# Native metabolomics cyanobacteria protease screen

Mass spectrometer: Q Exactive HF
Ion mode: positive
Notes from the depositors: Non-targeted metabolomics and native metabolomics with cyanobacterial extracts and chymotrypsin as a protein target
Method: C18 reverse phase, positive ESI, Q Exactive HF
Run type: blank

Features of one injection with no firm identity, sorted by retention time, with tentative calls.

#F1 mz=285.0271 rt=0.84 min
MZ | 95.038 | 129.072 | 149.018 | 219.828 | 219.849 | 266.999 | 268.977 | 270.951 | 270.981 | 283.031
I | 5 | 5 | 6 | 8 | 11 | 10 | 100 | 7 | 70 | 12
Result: Likely inorganic or metal-containing ion. Confidence 0.80.

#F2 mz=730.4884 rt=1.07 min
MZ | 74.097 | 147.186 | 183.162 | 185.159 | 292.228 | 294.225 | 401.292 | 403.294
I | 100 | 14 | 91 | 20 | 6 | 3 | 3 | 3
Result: Formula candidates: C42H68NO9+ (66% of fragment height). If right, neutral C42H67NO9, [M+H]+. Under C42H68NO9+: main product ions: 292.228 C18H30NO2+, 74.097 C4H12N+.

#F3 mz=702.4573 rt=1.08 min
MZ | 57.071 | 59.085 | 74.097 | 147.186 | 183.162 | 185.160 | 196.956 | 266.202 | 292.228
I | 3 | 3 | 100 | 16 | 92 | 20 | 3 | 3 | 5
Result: Formula candidates: C40H64NO9+ (64% of fragment height). If right, neutral C40H63NO9, [M+H]+. Under C40H64NO9+: main product ions: 292.228 C18H30NO2+, 74.097 C4H12N+.

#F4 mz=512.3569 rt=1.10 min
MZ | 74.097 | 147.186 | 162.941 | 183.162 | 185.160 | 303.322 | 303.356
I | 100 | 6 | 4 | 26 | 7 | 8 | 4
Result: Formula candidates: C28H50NO7+ (56% of fragment height). Fragments with one fitting formula: 74.097 C4H12N+.

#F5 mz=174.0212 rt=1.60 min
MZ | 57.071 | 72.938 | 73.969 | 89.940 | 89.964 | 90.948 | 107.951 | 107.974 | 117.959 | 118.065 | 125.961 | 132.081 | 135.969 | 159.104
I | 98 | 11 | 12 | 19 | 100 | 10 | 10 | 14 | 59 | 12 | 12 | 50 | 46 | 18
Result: Likely inorganic or metal-containing ion. Confidence 0.80.

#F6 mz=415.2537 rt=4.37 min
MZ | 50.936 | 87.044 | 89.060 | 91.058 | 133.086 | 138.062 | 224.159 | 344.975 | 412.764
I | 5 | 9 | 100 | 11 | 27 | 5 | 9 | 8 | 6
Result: Tentatively Nonaethylene glycol, OCCOCCOCCOCCOCCOCCOCCOCCOCCO (C18H38O10, [M+H]+). Class: Organooxygen compounds. Confidence 0.62.
Peak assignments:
  87.044: C4H7O2+
  89.060: C4H9O2+
  133.086: C6H13O3+
Chance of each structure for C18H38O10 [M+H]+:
  Nonaethylene glycol, OCCOCCOCCOCCOCCOCCOCCOCCOCCO, p=62%
  none of these, p=38%

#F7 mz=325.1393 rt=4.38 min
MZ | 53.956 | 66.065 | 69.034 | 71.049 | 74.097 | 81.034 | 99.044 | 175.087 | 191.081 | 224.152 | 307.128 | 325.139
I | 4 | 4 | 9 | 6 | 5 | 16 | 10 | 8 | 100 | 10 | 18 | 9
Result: Likely Quinoxalinedione + 2Methyl +, Cc1cc2[nH]c(=O)c(=O)n(CC(O)C(O)C(O)CO)c2cc1C (C15H20N2O6, [M+H]+). Class: Diazanaphthalenes. Confidence 0.83.
Peak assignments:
  69.034: C4H5O+
  71.049: C4H7O+
  74.097: C4H12N+
  81.034: C5H5O+
  99.044: C5H7O2+
  175.087: C10H11N2O+
  191.081: C10H11N2O2+ (piece *n1c(=O)c(=O)[nH]c2cc(C)c(C)cc21)
  325.139: C15H21N2O6+ precursor
Chance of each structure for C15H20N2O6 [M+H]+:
  Quinoxalinedione + 2Methyl +, Cc1cc2[nH]c(=O)c(=O)n(CC(O)C(O)C(O)CO)c2cc1C, p=83%
  none of these, p=17%

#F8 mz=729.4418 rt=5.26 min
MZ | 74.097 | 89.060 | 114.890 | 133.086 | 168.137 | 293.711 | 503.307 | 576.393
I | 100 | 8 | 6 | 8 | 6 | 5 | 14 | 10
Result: Fragments with one fitting formula: 133.086 C6H13O3+, 89.060 C4H9O2+, 74.097 C4H12N+.

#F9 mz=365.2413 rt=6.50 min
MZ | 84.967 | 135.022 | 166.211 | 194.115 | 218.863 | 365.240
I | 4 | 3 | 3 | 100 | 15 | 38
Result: Tentative composition C18H34N2NaO4+. Confidence 0.88.
Peak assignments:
  194.115: C9H17NNaO2+
  365.240: C18H34N2NaO4+ precursor

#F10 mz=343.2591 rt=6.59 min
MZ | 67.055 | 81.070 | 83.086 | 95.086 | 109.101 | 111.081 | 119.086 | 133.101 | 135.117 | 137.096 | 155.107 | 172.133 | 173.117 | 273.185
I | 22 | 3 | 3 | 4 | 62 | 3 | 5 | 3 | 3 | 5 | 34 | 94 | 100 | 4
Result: Tentative composition C18H35N2O4+. Confidence 0.83.
Peak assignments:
  67.055: C5H7+
  95.086: C7H11+
  109.101: C8H13+
  119.086: C9H11+
  137.096: C9H13O+
  155.107: C9H15O2+
  172.133: C9H18NO2+
  173.117: C9H17O3+

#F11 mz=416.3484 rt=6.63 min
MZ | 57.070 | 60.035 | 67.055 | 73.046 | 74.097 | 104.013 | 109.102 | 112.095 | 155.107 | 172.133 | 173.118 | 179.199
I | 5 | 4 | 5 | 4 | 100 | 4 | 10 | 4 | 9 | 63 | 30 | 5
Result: Formula candidates: C22H46N3O4+ (81% of fragment height). If right, neutral C22H45N3O4, [M+H]+. Under C22H46N3O4+: fragments: 173.118 C9H17O3+, 172.133 C9H18NO2+, 155.107 C9H15O2+, 109.102 C8H13+, 74.097 C4H12N+, 67.055 C5H7+, 57.070 C4H9+.

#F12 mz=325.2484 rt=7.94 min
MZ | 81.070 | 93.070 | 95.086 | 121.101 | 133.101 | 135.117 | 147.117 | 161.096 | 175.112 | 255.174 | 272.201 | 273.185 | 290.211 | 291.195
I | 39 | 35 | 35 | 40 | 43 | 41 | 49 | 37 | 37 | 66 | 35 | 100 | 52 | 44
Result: Losses from the precursor: H2O + NH3 to 290.211. Fragments with one fitting formula: 147.117 C11H15+, 135.117 C10H15+, 133.101 C10H13+, 121.101 C9H13+, 95.086 C7H11+, 93.070 C7H9+, 81.070 C6H9+.

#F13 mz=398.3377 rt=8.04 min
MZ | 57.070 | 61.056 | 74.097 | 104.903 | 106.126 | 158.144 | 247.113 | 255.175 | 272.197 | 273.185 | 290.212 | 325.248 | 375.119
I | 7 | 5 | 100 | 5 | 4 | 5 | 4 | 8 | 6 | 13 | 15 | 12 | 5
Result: Formula candidates: C22H44N3O3+ (36% of fragment height). Fragments with one fitting formula: 74.097 C4H12N+, 57.070 C4H9+.

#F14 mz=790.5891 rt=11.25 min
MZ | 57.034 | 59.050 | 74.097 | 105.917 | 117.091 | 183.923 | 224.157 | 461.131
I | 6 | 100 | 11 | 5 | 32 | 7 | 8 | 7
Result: Likely CC(O)COC(C)COC(C)COC(C)COC(C)COC(C)COC(C)COC(C)COC(C)COC(C)COC(C)COC(C)COC(C)CO (C39H80O14, [M+NH4]+). Class: Organooxygen compounds. Confidence 0.74.
Peak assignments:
  57.034: C3H5O+
  59.050: C3H7O+
  117.091: C6H13O2+
Chance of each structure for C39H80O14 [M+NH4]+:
  CC(O)COC(C)COC(C)COC(C)COC(C)COC(C)COC(C)COC(C)COC(C)COC(C)COC(C)COC(C)COC(C)CO, p=74%
  none of these, p=26%

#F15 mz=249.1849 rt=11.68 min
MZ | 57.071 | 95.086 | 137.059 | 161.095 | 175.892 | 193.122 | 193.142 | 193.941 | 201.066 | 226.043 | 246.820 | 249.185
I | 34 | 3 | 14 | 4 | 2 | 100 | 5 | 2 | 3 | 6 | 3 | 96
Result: Likely 3',5'-Bis(tert-butyl)-4'-hydroxyacetophenone, CC(=O)c1cc(C(C)(C)C)c(O)c(C(C)(C)C)c1 (C16H24O2, [M+H]+). Confidence 0.75.
Peak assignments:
  57.071: C4H9+ (piece *C(C)(C)C)
  137.059: C8H9O2+
  193.122: C12H17O2+ (piece *c1cc(C(C)=O)cc(C(C)(C)C)c1O)
  249.185: C16H25O2+ precursor
Chance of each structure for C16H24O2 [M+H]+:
  3',5'-Bis(tert-butyl)-4'-hydroxyacetophenone, CC(=O)c1cc(C(C)(C)C)c(O)c(C(C)(C)C)c1, p=75%
  1-(3,5-ditert-butyl-2-hydroxyphenyl)ethanone, CC(=O)c1cc(C(C)(C)C)cc(C(C)(C)C)c1O, p=3%
  7-tert-butyl-2,2,8-trimethyl-3,4-dihydrochromen-6-ol, Cc1c2c(cc(O)c1C(C)(C)C)CCC(C)(C)O2, p=3%
  none of these, p=19%

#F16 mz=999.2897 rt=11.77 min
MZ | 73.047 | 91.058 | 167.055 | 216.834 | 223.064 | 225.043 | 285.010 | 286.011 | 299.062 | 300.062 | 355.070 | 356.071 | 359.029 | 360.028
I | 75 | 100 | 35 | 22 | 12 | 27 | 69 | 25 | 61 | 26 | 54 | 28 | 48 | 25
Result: Likely siloxane background ion. Confidence 0.95.

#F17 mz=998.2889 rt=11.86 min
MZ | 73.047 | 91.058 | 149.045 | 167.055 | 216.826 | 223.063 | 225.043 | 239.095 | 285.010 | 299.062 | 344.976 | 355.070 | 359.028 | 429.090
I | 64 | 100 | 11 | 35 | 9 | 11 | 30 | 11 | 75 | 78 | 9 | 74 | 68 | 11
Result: Likely siloxane background ion. Confidence 0.95.

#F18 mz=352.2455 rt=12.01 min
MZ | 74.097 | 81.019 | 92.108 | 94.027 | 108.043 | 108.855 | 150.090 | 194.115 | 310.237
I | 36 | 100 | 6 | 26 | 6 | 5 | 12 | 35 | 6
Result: C18H35NNaO4+; most likely C18H35NO4 as [M+Na]+. No structure assigned. Confidence 0.74.
Peak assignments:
  74.097: C4H12N+
  81.019: CH5O4+
  94.027: C3H5NNaO+
  108.043: C4H7NNaO+
  150.090: C7H13NNaO+
  194.115: C9H17NNaO2+
  310.237: C16H33NNaO3+ (loss of C2H2O)
Chance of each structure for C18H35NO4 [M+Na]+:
  CCCCCCCCC1OOC(CCCCCCCC(N)=O)O1 (in silico), p=19%
  none of these, p=81%

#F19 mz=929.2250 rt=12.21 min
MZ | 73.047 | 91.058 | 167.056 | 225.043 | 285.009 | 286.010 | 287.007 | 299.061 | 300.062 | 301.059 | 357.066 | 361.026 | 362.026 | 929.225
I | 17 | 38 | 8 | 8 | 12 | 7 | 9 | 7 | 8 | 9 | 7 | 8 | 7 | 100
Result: Unknown.

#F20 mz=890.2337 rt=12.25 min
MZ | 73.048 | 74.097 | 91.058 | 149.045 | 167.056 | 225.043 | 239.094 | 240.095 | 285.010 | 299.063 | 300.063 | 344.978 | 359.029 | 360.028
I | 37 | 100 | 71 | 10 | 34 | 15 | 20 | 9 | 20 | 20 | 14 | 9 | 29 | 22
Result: Likely siloxane background ion. Confidence 0.95.

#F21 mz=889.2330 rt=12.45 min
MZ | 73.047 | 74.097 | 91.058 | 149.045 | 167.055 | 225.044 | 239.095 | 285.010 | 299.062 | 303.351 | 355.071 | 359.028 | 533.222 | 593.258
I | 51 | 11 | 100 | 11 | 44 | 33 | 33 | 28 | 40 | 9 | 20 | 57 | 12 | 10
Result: Likely siloxane background ion. Confidence 0.95.

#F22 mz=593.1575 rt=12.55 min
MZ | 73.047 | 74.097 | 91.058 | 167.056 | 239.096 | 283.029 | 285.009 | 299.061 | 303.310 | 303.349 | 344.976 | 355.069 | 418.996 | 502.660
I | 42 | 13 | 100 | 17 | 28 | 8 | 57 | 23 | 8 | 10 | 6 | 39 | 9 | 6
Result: Likely siloxane background ion. Confidence 0.95.

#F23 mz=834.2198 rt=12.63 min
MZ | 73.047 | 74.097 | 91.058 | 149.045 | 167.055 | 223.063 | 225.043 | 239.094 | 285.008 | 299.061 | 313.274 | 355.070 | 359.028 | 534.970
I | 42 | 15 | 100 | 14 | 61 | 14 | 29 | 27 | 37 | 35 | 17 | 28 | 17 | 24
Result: Likely siloxane background ion. Confidence 0.95.

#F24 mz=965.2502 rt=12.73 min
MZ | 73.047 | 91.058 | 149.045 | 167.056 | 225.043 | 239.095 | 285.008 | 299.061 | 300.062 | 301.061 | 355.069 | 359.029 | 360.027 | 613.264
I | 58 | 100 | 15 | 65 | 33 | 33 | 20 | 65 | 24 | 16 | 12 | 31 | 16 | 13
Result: Likely siloxane background ion. Confidence 0.95.

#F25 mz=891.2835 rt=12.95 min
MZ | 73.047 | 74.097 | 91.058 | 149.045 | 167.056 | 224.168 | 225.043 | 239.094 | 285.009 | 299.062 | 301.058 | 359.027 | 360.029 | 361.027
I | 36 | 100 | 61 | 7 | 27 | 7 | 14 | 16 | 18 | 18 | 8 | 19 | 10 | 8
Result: Likely siloxane background ion. Confidence 0.95.

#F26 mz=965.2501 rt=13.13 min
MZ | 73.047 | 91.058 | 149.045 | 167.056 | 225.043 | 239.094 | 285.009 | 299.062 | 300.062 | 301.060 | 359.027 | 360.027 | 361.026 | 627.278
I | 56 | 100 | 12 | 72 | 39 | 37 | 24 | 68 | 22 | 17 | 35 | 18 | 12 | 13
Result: Likely siloxane background ion. Confidence 0.95.

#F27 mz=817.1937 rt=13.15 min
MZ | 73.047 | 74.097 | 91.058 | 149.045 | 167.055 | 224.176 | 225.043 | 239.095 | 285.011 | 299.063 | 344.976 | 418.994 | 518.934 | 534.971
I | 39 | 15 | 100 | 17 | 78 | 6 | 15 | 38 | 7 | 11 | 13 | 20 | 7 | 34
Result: Likely siloxane background ion. Confidence 0.95.

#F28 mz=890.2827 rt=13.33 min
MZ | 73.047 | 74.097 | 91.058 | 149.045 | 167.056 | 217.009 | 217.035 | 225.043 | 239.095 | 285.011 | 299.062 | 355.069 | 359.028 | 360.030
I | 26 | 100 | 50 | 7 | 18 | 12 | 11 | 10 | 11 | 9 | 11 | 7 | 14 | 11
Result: Fragments with one fitting formula: 149.045 C5H9O5+, 74.097 C4H12N+.

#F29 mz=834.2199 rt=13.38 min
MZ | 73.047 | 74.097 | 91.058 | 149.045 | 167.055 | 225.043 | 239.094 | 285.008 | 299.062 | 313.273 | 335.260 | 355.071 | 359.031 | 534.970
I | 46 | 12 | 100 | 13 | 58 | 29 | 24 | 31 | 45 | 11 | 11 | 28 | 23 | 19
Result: Likely siloxane background ion. Confidence 0.95.
